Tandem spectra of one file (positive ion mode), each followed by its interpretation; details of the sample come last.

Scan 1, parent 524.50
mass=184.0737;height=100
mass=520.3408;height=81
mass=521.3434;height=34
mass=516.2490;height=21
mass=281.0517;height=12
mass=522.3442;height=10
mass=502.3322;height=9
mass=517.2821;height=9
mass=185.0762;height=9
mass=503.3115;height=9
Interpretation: Likely siloxane background ion. A better scan would help confirm this. Estimated probability 0.93. Retention 16.7 min.

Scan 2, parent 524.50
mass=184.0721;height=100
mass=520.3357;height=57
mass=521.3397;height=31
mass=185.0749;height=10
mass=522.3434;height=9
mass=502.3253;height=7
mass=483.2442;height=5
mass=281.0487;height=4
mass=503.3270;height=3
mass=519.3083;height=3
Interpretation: Likely siloxane background ion. A better scan would help confirm this. Estimated probability 0.93. Retention 16.6 min.

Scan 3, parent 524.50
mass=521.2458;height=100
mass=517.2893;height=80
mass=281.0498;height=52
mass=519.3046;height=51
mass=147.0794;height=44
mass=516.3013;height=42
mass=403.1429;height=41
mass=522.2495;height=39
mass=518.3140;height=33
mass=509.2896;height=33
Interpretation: Likely siloxane background ion. A better scan would help confirm this. Estimated probability 0.93. Retention 16.4 min.

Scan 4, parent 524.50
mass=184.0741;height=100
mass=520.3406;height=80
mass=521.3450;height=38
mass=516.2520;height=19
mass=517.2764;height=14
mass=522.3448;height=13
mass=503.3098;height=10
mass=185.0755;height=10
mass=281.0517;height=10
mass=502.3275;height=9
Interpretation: Likely siloxane background ion. A better scan would help confirm this. Estimated probability 0.93. Retention 16.7 min.

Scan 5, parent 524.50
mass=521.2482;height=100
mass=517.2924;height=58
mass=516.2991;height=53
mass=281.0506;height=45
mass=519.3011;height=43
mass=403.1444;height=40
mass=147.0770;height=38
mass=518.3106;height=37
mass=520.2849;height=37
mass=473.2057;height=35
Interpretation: Likely siloxane background ion. A better scan would help confirm this. Estimated probability 0.93. Retention 16.4 min.

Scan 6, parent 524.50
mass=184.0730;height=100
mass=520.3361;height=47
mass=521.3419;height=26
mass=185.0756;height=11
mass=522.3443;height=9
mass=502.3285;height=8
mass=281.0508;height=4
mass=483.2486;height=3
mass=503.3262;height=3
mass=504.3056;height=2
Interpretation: Likely siloxane background ion. A better scan would help confirm this. Estimated probability 0.93. Retention 16.6 min.

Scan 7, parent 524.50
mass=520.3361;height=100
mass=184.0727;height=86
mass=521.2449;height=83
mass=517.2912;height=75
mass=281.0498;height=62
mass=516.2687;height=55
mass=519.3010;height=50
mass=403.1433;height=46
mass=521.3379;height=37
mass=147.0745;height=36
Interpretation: Likely siloxane background ion. A better scan would help confirm this. Estimated probability 0.93. Retention 16.5 min.

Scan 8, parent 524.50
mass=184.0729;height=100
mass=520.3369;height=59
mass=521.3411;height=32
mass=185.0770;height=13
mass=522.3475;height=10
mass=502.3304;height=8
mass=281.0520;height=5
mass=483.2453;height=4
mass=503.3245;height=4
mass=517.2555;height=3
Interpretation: Likely siloxane background ion. A better scan would help confirm this. Estimated probability 0.93. Retention 16.6 min.

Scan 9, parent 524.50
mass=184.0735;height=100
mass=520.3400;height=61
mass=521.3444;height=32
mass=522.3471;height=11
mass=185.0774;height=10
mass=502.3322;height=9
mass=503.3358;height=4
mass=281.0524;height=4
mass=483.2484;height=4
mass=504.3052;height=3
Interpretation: Likely siloxane background ion. A better scan would help confirm this. Estimated probability 0.93. Retention 16.6 min.

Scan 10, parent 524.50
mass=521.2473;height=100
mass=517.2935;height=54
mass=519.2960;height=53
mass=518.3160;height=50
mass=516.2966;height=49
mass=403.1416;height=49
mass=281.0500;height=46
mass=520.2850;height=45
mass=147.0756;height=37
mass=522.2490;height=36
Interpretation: Likely siloxane background ion. A better scan would help confirm this. Estimated probability 0.93. Retention 16.4 min.

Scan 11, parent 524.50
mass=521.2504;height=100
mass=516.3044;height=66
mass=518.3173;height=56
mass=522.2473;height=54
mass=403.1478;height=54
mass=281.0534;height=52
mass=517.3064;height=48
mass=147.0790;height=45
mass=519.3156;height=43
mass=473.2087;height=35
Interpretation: Likely siloxane background ion. A better scan would help confirm this. Estimated probability 0.93. Retention 16.4 min.

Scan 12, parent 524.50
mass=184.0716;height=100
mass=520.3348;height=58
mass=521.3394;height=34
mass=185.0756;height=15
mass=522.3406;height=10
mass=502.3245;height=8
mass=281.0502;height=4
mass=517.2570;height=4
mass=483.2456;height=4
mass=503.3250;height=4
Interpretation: Likely siloxane background ion. A better scan would help confirm this. Estimated probability 0.93. Retention 16.6 min.

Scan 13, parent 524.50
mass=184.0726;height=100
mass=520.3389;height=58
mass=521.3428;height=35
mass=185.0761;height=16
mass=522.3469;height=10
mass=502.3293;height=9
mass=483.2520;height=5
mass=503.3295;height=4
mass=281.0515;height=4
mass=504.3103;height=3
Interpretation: Likely siloxane background ion. A better scan would help confirm this. Estimated probability 0.93. Retention 16.5 min.

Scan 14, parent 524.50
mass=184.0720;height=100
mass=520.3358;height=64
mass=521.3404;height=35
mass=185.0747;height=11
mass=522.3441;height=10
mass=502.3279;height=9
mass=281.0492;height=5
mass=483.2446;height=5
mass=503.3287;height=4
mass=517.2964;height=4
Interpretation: Likely siloxane background ion. A better scan would help confirm this. Estimated probability 0.93. Retention 16.6 min.

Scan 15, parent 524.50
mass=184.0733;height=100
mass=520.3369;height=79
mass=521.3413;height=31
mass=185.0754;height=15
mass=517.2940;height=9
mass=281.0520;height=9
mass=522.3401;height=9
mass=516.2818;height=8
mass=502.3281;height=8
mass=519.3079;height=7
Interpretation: Likely siloxane background ion. A better scan would help confirm this. Estimated probability 0.93. Retention 16.5 min.

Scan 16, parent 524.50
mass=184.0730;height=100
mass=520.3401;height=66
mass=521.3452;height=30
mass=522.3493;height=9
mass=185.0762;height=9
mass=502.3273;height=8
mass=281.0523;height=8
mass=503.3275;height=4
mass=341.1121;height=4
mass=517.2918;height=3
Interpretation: Likely siloxane background ion. A better scan would help confirm this. Estimated probability 0.93. Retention 16.7 min.

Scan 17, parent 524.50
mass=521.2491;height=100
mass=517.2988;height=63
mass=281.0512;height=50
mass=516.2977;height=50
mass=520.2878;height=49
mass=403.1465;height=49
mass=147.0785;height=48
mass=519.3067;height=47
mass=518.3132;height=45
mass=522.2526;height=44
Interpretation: Likely siloxane background ion. A better scan would help confirm this. Estimated probability 0.93. Retention 16.4 min.

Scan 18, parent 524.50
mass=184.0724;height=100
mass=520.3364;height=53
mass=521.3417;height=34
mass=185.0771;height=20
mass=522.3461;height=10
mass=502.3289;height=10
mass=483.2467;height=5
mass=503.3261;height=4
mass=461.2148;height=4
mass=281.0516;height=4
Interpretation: Likely siloxane background ion. A better scan would help confirm this. Estimated probability 0.93. Retention 16.5 min.

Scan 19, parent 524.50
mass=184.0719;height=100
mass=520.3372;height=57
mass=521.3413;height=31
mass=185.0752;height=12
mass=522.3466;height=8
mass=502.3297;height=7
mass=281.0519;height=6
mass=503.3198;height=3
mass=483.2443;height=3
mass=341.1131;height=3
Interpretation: Likely siloxane background ion. A better scan would help confirm this. Estimated probability 0.93. Retention 16.6 min.

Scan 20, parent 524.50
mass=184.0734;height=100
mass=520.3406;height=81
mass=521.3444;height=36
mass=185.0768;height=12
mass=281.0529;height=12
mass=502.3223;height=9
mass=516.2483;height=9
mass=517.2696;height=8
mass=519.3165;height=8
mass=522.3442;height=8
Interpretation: Likely siloxane background ion. A better scan would help confirm this. Estimated probability 0.93. Retention 16.7 min.

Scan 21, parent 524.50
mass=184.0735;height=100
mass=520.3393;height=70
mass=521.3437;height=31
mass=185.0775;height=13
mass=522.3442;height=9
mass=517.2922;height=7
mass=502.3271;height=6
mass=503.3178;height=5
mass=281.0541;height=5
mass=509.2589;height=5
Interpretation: Likely siloxane background ion. A better scan would help confirm this. Estimated probability 0.93. Retention 16.7 min.

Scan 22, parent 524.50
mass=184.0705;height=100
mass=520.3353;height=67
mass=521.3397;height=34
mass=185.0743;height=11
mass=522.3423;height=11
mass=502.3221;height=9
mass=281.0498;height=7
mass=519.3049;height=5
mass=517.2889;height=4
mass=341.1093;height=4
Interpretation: Likely siloxane background ion. A better scan would help confirm this. Estimated probability 0.93. Retention 16.7 min.

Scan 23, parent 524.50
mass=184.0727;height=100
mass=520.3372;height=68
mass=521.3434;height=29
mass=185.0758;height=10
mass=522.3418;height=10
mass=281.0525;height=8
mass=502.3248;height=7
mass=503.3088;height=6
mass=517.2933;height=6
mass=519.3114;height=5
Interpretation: Likely siloxane background ion. A better scan would help confirm this. Estimated probability 0.93. Retention 16.7 min.

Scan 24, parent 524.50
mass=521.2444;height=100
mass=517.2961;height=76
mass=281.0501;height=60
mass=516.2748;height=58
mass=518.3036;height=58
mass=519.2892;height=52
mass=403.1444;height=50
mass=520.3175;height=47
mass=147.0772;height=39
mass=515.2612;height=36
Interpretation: Likely siloxane background ion. A better scan would help confirm this. Estimated probability 0.93. Retention 16.5 min.

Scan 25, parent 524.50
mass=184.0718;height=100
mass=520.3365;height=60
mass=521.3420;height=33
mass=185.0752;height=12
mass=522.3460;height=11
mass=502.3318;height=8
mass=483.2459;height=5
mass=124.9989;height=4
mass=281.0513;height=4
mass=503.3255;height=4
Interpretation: Likely siloxane background ion. A better scan would help confirm this. Estimated probability 0.93. Retention 16.5 min.

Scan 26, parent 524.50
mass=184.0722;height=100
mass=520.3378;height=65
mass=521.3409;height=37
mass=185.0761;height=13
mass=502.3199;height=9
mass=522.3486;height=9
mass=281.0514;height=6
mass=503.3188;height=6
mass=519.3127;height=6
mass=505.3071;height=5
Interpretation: Likely siloxane background ion. A better scan would help confirm this. Estimated probability 0.93. Retention 16.7 min.

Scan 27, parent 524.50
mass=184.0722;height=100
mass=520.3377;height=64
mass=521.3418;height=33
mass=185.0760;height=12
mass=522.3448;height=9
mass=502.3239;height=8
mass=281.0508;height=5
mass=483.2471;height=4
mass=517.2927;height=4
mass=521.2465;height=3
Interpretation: Likely siloxane background ion. A better scan would help confirm this. Estimated probability 0.93. Retention 16.5 min.

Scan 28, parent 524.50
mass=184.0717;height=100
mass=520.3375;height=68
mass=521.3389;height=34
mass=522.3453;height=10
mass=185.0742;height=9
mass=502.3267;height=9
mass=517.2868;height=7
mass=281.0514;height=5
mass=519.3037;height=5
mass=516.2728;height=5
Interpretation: Likely siloxane background ion. A better scan would help confirm this. Estimated probability 0.93. Retention 16.5 min.

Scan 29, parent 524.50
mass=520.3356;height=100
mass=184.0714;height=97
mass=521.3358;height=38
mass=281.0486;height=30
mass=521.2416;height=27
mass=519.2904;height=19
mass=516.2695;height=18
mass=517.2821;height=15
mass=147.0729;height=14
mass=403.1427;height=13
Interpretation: Likely siloxane background ion. A better scan would help confirm this. Estimated probability 0.93. Retention 16.5 min.

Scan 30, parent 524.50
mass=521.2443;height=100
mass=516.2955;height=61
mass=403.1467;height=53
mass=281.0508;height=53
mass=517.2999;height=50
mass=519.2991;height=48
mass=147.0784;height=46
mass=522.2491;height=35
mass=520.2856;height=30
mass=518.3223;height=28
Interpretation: Likely siloxane background ion. A better scan would help confirm this. Estimated probability 0.93. Retention 16.4 min.

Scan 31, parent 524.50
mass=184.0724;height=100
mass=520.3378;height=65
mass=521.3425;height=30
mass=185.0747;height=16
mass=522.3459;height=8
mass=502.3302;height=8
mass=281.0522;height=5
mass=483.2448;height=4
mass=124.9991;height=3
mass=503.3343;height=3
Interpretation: Likely siloxane background ion. A better scan would help confirm this. Estimated probability 0.93. Retention 16.6 min.

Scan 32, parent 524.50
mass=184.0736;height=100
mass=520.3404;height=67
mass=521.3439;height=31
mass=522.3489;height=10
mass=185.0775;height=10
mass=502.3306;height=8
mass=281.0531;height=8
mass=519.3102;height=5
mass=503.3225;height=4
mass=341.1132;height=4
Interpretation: Likely siloxane background ion. A better scan would help confirm this. Estimated probability 0.93. Retention 16.7 min.

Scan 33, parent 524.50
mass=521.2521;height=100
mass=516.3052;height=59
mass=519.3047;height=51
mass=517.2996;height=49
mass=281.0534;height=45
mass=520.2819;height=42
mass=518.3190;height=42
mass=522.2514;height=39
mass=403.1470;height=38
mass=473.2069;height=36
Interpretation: Likely siloxane background ion. A better scan would help confirm this. Estimated probability 0.93. Retention 16.4 min.

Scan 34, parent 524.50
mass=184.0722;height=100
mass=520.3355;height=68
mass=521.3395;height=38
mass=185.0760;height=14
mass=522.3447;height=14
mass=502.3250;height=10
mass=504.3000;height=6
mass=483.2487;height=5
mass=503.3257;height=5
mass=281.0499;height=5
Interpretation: Likely siloxane background ion. A better scan would help confirm this. Estimated probability 0.93. Retention 16.6 min.

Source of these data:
Species: Homo sapiens
MS platform: TripleTOF 5600+
Study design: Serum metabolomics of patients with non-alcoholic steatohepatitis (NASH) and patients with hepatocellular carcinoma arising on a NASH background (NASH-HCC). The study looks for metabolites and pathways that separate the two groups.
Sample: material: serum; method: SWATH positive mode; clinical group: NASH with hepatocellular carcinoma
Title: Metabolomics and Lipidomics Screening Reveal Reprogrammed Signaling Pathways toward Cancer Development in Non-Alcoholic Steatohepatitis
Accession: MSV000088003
